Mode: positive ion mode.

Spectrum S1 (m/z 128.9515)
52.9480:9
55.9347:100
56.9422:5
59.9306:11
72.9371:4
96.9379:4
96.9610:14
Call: Likely inorganic or metal-containing ion.

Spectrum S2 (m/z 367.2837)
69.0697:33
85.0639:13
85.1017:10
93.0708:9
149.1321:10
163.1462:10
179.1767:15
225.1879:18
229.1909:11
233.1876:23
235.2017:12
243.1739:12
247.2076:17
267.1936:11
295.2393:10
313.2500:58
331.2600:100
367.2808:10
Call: Mass differences fit 3 H2O to 313.2500. By mass alone: 149.1321 C11H17+, 85.1017 C6H13+, 69.0697 C5H9+.

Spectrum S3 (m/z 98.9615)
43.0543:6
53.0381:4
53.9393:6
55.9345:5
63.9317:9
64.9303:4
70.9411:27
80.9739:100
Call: Likely inorganic or metal-containing ion.

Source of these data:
Sample origin: Homo sapiens
Mass spectrometer: 6545 Q-TOF LC/MS
Data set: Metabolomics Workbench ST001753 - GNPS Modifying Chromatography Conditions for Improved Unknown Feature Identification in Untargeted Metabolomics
